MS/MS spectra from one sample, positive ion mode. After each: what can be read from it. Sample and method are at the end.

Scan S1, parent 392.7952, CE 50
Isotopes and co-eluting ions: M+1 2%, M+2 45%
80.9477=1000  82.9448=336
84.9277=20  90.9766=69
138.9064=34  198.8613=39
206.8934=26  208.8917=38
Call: Reads as inorganic or metal-containing ion. (p = 0.80). RT 8.4 min.

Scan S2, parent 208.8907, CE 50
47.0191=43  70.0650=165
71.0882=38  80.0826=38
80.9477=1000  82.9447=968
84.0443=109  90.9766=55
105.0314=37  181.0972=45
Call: Reads as inorganic or metal-containing ion. (p = 0.80). RT 8.4 min.

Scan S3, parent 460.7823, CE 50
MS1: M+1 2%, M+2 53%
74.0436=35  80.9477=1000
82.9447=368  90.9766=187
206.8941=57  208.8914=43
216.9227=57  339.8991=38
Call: Reads as inorganic or metal-containing ion. (p = 0.80). RT 8.4 min.

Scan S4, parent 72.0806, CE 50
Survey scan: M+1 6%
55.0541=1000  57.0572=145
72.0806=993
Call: Composition C4H10N+; not identified further. May be an in-source fragment. (p = 1.00). RT 8.4 min.
Peaks:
- m/z 55.0541 C4H7+
- m/z 72.0806 C4H10N+ precursor

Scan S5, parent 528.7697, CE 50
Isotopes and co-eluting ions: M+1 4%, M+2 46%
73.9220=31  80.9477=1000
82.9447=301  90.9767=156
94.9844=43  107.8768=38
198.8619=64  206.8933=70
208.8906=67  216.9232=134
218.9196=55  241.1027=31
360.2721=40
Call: Reads as inorganic or metal-containing ion. (p = 0.80). RT 8.4 min.

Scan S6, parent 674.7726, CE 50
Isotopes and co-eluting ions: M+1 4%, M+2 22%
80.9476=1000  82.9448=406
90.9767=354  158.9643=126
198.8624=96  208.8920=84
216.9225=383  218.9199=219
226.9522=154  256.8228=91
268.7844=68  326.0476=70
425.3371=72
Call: Reads as inorganic or metal-containing ion. (p = 0.80). RT 8.4 min.

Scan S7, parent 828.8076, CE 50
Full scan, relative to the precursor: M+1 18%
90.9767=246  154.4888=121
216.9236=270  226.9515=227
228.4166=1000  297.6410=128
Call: Likely salt cluster ion: C11H11O22ClNa13+. (p = 0.77). RT 8.4 min.

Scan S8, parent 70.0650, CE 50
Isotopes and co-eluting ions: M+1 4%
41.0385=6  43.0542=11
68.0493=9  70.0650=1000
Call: Composition C4H8N+; not identified further. May be an in-source fragment. (p = 0.99). RT 8.3 min.
Peaks:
- m/z 41.0385 C3H5+
- m/z 43.0542 C3H7+
- m/z 70.0650 C4H8N+ precursor

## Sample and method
Species: Escherichia coli
Mass spectrometer: Thermo Orbitrap Exploris 240
Time: 0 h
Material: culture supernatant
Strain: clinical isolate
Dose: 4x MIC
Project: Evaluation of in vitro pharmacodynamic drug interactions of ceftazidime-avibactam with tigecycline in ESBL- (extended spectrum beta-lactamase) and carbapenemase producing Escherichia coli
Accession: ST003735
